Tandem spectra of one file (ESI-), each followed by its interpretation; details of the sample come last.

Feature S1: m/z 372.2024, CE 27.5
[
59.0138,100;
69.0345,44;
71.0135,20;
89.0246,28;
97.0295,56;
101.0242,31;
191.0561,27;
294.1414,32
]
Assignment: Formula candidates: C18H30NO7- 0.88. Top candidate: [M-H]- of C18H31NO7. If C18H30NO7-: assigned ions: 191.0561 C7H11O6-, 101.0242 C4H5O3-, 97.0295 C5H5O2-, 89.0246 C3H5O3-, 71.0135 C3H3O2-, 69.0345 C4H5O-, 59.0138 C2H3O2-.

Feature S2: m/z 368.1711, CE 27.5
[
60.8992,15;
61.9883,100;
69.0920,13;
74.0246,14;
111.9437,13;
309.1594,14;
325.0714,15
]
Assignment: Ion formula probably C18H26NO7-.
Peaks:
- 309.1594 = C16H23NO5-•
- 74.0246 = C2H4NO2-

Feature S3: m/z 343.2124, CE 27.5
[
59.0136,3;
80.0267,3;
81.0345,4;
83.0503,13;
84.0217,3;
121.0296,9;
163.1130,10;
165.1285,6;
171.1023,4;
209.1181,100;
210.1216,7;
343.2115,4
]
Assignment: [M-H]- of C18H32O6; a weak lead is delta14-10-PhytoF, CCC(O)C=CC1OC(C(O)CCCCCCCC(=O)O)CC1O or something close to it. Likely class: Fatty Acyls.
Peaks:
- 343.2115 = C18H31O6- precursor
- 209.1181 = C12H17O3-
- 171.1023 = C9H15O3-
- 165.1285 = C11H17O-
- 163.1130 = C11H15O-
- 121.0296 = C7H5O2-
- 83.0503 = C5H7O-
Possible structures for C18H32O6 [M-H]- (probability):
- delta14-10-PhytoF, CCC(O)C=CC1OC(C(O)CCCCCCCC(=O)O)CC1O 0.35
- FA 18:2+4O, CCC(O)C1CC(O)C(C=CC(O)CCCCCCCC(=O)O)O1 0.06
- delta10-13-PhytoF, CCC1OC(C(O)C=CC(O)CCCCCCCC(=O)O)CC1O 0.05
- delta14-9-PhytoF, CCC(O)C=CC(O)C1CC(O)C(CCCCCCCC(=O)O)O1 0.04
- other 0.50

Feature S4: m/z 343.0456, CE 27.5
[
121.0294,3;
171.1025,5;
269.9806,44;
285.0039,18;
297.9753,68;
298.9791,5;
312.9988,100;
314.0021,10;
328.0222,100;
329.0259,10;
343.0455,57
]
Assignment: [M-H]- of C17H12O8; best candidate, uncertain: COc1cc2c(=O)oc3c(OC)c(O)cc4c(=O)oc(c1OC)c2c34. Likely class: Tannins.
Possible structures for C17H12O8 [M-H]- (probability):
- COc1cc2c(=O)oc3c(OC)c(O)cc4c(=O)oc(c1OC)c2c34 0.60
- COc1cc2oc(=O)c3c(OC)c(O)cc4oc(=O)c(c1OC)c2c43 0.06
- COc1c(OC)c2oc(=O)c3cc(O)c(O)c4oc(=O)c(c1C)c2c43 0.05
- COc1cc2c(=O)oc3c(OC)c(OC)cc4c(=O)oc(c1O)c2c34 0.03
- other 0.26

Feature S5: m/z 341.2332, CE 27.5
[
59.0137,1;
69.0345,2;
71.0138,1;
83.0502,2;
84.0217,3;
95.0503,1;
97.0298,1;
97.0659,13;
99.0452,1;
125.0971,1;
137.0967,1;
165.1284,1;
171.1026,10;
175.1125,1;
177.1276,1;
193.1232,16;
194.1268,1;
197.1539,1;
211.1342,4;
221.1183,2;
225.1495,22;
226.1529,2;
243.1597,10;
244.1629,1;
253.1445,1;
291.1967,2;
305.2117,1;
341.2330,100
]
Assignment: A weak lead: FA 18:2;O3 methyl ester, C19H34O5, [M-H]-.
Peaks:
- 341.2330 = C19H33O5- precursor
- 305.2117 = C19H29O3-
- 291.1967 = C18H27O3-
- 253.1445 = C14H21O4-
- 243.1597 = C13H23O4-
- 225.1495 = C13H21O3-
- 211.1342 = C12H19O3-
- 193.1232 = C12H17O2-
- 175.1125 = C12H15O-
- 171.1026 = C9H15O3-
- 165.1284 = C11H17O-
- 137.0967 = C9H13O-
- 125.0971 = C8H13O-
- 97.0659 = C6H9O-
- 83.0502 = C5H7O-
- 71.0138 = C3H3O2-
- 69.0345 = C4H5O-
- 59.0137 = C2H3O2-

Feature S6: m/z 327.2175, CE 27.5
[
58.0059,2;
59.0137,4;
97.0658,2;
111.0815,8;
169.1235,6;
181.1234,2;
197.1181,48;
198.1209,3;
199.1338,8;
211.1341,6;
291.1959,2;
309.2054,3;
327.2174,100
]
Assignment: Likely formula C18H32O5 ([M-H]-, ion C18H31O5-). Likely class: Fatty Acyls.
Peaks:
- 327.2174 = C18H31O5- precursor
- 211.1341 = C12H19O3-
- 199.1338 = C11H19O3-
- 197.1181 = C11H17O3-
- 181.1234 = C11H17O2-
- 169.1235 = C10H17O2-
- 111.0815 = C7H11O-
- 97.0658 = C6H9O-
- 59.0137 = C2H3O2-

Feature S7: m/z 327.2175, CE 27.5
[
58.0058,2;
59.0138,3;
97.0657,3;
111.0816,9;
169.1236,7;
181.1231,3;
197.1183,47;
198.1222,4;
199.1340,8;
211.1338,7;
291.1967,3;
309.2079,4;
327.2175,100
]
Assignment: Likely formula C18H32O5 ([M-H]-, ion C18H31O5-). Likely class: Fatty Acyls.
Peaks:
- 327.2175 = C18H31O5- precursor
- 309.2079 = C18H29O4-
- 291.1967 = C18H27O3-
- 211.1338 = C12H19O3-
- 199.1340 = C11H19O3-
- 197.1183 = C11H17O3-
- 181.1231 = C11H17O2-
- 169.1236 = C10H17O2-
- 111.0816 = C7H11O-
- 97.0657 = C6H9O-
- 59.0138 = C2H3O2-

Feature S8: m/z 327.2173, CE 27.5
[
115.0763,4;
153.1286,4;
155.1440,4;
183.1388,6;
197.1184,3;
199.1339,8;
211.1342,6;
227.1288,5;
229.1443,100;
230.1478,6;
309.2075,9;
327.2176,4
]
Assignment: Likely formula C18H32O5 ([M-H]-, ion C18H31O5-). Likely class: Fatty Acyls.
Peaks:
- 327.2176 = C18H31O5- precursor
- 309.2075 = C18H29O4-
- 229.1443 = C12H21O4-
- 227.1288 = C12H19O4-
- 211.1342 = C12H19O3-
- 199.1339 = C11H19O3-
- 183.1388 = C11H19O2-
- 115.0763 = C6H11O2-

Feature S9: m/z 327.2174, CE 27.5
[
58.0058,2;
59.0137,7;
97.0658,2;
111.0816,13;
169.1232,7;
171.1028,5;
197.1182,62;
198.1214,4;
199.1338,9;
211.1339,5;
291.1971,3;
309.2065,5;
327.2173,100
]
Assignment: Likely formula C18H32O5 ([M-H]-, ion C18H31O5-). Likely class: Fatty Acyls.
Peaks:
- 327.2173 = C18H31O5- precursor
- 291.1971 = C18H27O3-
- 211.1339 = C12H19O3-
- 199.1338 = C11H19O3-
- 197.1182 = C11H17O3-
- 171.1028 = C9H15O3-
- 169.1232 = C10H17O2-
- 111.0816 = C7H11O-
- 59.0137 = C2H3O2-

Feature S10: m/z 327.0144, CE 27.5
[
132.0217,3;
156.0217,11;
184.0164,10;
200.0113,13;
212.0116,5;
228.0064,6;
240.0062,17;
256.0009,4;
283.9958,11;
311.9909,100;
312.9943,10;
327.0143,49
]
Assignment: [M-H]- of C16H8O8; a weak lead is COc1c(O)cc2c(=O)oc3c4c(cc5c(=O)oc1c2c35)OCO4 or something close to it.
Possible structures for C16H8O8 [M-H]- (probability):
- COc1c(O)cc2c(=O)oc3c4c(cc5c(=O)oc1c2c35)OCO4 0.24
- COc1cc2c(=O)oc3c4c(cc5c(=O)oc(c1O)c2c35)OCO4 0.11
- COc1c(O)cc2c(=O)oc3cc4c(c5c(=O)oc1c2c35)OCO4 0.08
- other 0.57

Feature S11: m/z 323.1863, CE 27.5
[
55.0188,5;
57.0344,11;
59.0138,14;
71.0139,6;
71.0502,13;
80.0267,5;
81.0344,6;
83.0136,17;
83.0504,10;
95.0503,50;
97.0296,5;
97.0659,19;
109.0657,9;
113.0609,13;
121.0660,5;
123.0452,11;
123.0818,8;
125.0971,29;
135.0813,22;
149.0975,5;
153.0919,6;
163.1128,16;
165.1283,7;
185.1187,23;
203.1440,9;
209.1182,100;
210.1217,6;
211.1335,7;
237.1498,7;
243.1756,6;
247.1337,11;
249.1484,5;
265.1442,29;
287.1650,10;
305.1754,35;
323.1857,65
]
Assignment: A weak lead: FA 18:4;O3, C18H28O5, [M-H]-.
Peaks:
- 323.1857 = C18H27O5- precursor
- 305.1754 = C18H25O4-
- 287.1650 = C18H23O3-
- 265.1442 = C15H21O4-
- 247.1337 = C15H19O3-
- 243.1756 = C17H23O-
- 237.1498 = C14H21O3-
- 211.1335 = C12H19O3-
- 209.1182 = C12H17O3-
- 203.1440 = C14H19O-
- 185.1187 = C10H17O3-
- 165.1283 = C11H17O-
- 163.1128 = C11H15O-
- 153.0919 = C9H13O2-
- 149.0975 = C10H13O-
- 135.0813 = C9H11O-
- 125.0971 = C8H13O-
- 123.0818 = C8H11O-
- 123.0452 = C7H7O2-
- 121.0660 = C8H9O-
- 113.0609 = C6H9O2-
- 109.0657 = C7H9O-
- 97.0659 = C6H9O-
- 97.0296 = C5H5O2-
- 95.0503 = C6H7O-
- 83.0504 = C5H7O-
- 83.0136 = C4H3O2-
- 81.0344 = C5H5O-
- 71.0502 = C4H7O-
- 71.0139 = C3H3O2-
- 59.0138 = C2H3O2-
- 57.0344 = C3H5O-
- 55.0188 = C3H3O-

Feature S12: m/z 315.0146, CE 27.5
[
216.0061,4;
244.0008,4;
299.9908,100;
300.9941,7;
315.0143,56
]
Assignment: [M-H]- of C15H8O8; a weak lead is 3-O-methylellagic acid, COc1c(O)cc2c(=O)oc3c(O)c(O)cc4c(=O)oc1c2c34 or something close to it.
Possible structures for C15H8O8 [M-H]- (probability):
- 3-O-methylellagic acid, COc1c(O)cc2c(=O)oc3c(O)c(O)cc4c(=O)oc1c2c34 0.28
- COc1cc2c(=O)oc3c(O)c(O)cc4c(=O)oc(c1O)c2c34 0.11
- COc1c(O)cc2oc(=O)c3cc(O)c(O)c4oc(=O)c1c2c43 (in silico) 0.07
- other 0.54

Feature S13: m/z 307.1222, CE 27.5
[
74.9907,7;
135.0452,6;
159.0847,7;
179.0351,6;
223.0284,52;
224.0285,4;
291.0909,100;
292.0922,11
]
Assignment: Formula candidates: C13H23O6S- 0.72; C16H20ClN2O2- 0.28. Top candidate: [M-H]- of C13H24O6S. If C13H23O6S-: assigned ions: 291.0909 C12H19O6S-, 223.0284 C7H11O6S-, 159.0847 C8H15OS-, 135.0452 C8H7O2-, 74.9907 C2H3OS-.

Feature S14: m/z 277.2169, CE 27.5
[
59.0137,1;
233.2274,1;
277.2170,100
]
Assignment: Likely formula C18H30O2 ([M-H]-, ion C18H29O2-). Likely class: Fatty Acyls.
Peaks:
- 277.2170 = C18H29O2- precursor
- 233.2274 = C17H29-
- 59.0137 = C2H3O2-

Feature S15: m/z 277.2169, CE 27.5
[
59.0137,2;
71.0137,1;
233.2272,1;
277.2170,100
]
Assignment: Likely formula C18H30O2 ([M-H]-, ion C18H29O2-). Likely class: Fatty Acyls.
Peaks:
- 277.2170 = C18H29O2- precursor
- 233.2272 = C17H29-
- 71.0137 = C3H3O2-
- 59.0137 = C2H3O2-

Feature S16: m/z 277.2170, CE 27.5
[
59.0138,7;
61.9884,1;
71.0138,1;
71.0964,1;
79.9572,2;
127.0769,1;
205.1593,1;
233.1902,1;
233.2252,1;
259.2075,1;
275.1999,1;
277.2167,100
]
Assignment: Likely formula C18H30O2 ([M-H]-, ion C18H29O2-). Likely class: Fatty Acyls.
Peaks:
- 277.2167 = C18H29O2- precursor
- 259.2075 = C18H27O-
- 205.1593 = C14H21O-
- 127.0769 = C7H11O2-
- 71.0138 = C3H3O2-
- 59.0138 = C2H3O2-

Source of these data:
Study organism: Nyssa sinensis
Instrument: Q Exactive
Project: Reference metabolome of Nyssa sinensis, several tissues, redundant spectra removed
